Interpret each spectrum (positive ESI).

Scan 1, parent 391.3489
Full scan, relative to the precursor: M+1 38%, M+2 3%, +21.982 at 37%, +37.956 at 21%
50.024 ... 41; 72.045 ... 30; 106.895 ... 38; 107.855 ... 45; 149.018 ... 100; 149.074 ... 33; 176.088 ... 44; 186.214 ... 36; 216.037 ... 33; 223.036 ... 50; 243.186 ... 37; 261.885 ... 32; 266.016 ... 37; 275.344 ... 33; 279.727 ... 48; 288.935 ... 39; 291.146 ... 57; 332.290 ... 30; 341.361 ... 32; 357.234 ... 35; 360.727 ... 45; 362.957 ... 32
No confident match or formula. Eluted at 14.4 min. CE 15.

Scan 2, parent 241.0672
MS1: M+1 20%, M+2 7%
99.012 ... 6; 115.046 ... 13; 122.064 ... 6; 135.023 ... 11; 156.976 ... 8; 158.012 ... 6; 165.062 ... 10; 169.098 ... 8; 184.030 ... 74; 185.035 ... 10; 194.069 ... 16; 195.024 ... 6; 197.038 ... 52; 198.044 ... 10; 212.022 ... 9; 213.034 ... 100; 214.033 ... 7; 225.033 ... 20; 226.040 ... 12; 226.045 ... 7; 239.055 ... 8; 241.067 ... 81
Tentative composition C15H13OS+. Eluted at 13.3 min. CE 15.

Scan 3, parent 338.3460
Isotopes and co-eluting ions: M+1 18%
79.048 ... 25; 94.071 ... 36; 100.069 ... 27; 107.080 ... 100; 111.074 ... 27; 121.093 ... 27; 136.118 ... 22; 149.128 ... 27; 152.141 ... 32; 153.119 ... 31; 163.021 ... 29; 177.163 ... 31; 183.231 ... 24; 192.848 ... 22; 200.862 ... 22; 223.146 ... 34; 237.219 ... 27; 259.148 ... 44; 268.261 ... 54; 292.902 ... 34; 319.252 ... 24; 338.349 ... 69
Unassigned. Eluted at 14.5 min. CE 15.

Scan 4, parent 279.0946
68.041 ... 3; 107.000 ... 4; 109.072 ... 5; 128.057 ... 5; 141.064 ... 6; 165.158 ... 4; 169.945 ... 5; 171.032 ... 15; 171.038 ... 4; 172.034 ... 5; 172.071 ... 4; 173.047 ... 5; 183.027 ... 7; 183.034 ... 8; 184.031 ... 4; 201.044 ... 100 (C12H10OP+ (C6H6 lost)); 202.048 ... 17; 214.010 ... 3; 224.141 ... 4; 241.072 ... 4; 245.884 ... 3; 279.095 ... 35 (precursor)
Likely formula C18H15OP ([M+H]+, ion C18H16OP+). This scan alone may not settle the call. Eluted at 14.4 min. CE 15.
Chance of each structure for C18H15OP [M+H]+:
Triphenylphosphine oxide, O=P(c1ccccc1)(c1ccccc1)c1ccccc1, p=0.10
other, p=0.90

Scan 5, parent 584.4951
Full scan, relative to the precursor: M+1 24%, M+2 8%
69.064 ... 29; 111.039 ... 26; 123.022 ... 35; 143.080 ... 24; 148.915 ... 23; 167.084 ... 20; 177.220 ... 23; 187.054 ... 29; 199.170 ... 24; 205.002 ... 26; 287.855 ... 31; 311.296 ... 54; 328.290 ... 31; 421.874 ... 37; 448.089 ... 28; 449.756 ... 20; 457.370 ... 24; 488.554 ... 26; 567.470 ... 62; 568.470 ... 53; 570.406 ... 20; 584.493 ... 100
Ranked ion formulas (unconfirmed): C33H66N3O5+ (57% of fragment height). Losses from the precursor: NH3 to 567.470. Eluted at 14.3 min. CE 15.

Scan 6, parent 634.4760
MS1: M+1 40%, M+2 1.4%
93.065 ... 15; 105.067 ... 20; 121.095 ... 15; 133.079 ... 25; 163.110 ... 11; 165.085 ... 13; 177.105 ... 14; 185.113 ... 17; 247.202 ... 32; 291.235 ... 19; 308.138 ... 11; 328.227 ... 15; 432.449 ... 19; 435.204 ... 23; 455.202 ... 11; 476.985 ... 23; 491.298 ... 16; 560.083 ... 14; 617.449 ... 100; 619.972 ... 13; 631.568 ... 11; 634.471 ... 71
Losses from the precursor: NH3 to 617.449. Eluted at 12.5 min. CE 15.

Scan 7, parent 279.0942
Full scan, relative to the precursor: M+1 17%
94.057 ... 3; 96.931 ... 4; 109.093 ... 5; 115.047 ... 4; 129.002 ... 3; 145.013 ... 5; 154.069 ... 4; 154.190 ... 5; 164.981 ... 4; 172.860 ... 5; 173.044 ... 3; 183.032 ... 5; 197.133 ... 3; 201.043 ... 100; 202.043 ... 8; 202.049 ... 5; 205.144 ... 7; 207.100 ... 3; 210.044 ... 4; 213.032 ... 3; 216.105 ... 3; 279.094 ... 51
Tentative composition C18H16OP+. Some main peaks are unassigned, so the spectrum may be mixed. Eluted at 13.7 min. CE 15.

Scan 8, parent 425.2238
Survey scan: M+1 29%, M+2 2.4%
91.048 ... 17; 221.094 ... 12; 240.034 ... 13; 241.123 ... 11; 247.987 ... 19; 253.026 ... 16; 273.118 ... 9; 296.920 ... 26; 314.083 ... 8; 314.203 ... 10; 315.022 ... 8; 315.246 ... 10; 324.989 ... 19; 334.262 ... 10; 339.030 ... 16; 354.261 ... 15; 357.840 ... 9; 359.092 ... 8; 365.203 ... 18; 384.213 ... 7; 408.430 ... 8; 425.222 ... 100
Losses from the precursor: C2H4O2 to 365.203. Eluted at 12.7 min. CE 15.

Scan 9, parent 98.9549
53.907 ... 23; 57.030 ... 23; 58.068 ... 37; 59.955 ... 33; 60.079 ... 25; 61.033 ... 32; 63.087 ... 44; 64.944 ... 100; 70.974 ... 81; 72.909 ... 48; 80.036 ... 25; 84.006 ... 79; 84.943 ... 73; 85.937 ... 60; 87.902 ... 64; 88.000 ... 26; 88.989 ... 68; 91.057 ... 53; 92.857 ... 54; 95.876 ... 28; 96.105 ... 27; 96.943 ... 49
Unassigned. Eluted at 14.5 min. CE 15.

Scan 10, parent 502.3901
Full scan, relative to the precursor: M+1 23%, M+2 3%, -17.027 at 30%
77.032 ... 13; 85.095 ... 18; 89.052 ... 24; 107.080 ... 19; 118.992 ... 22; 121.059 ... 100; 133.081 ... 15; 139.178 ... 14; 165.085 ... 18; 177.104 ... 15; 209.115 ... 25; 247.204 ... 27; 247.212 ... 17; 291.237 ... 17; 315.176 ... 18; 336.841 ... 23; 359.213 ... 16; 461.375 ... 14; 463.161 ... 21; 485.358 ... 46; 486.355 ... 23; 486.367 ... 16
No annotation. Eluted at 12.6 min. CE 15.

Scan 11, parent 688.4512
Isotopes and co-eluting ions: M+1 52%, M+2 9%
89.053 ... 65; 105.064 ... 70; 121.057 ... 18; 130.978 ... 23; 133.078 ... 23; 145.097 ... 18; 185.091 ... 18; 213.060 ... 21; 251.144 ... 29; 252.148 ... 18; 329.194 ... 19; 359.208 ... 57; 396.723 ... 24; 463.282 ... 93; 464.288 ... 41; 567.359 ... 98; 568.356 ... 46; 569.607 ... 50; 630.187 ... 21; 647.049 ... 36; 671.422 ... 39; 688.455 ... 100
Ranked ion formulas (unconfirmed): C35H66N3O8S+ (75% of fragment height). Losses from the precursor: NH3 to 671.422. Eluted at 12.8 min. CE 15.

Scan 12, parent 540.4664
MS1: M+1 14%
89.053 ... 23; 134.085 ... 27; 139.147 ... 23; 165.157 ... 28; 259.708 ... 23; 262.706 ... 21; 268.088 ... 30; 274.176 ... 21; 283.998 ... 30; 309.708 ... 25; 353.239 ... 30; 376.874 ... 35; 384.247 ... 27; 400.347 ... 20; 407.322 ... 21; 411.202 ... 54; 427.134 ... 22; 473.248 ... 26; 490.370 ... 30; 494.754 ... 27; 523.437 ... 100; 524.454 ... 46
Losses from the precursor: NH3 to 523.437. Eluted at 14.3 min. CE 15.

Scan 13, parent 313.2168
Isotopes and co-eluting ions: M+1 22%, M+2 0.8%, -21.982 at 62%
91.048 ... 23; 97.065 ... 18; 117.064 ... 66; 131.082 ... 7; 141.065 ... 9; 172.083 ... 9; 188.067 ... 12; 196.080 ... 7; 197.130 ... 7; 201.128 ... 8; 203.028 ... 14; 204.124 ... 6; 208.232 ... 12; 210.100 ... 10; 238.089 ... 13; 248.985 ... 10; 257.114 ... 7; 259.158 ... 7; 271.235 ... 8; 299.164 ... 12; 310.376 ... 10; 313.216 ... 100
No annotation. Eluted at 12.6 min. CE 15.

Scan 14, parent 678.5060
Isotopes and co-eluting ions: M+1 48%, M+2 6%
115.071 ... 8; 121.059 ... 12; 122.058 ... 9 (C7H8NO+); 135.075 ... 11; 154.993 ... 8; 166.998 ... 7; 177.108 ... 12; 247.205 ... 48 (C17H27O+); 282.054 ... 7; 291.234 ... 35; 293.237 ... 7; 299.328 ... 9 (C20H43O+); 318.798 ... 8; 396.747 ... 8; 439.528 ... 8; 447.273 ... 14; 491.329 ... 7; 529.230 ... 10; 552.421 ... 10; 661.475 ... 53 (C36H70O8P+ (NH3 lost)); 662.487 ... 21; 678.505 ... 100 (precursor)
Tentative composition C36H73NO8P+. The call may need more than this one scan. Eluted at 12.5 min. CE 15.

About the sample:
MS platform: Waters SYNAPT G2-S
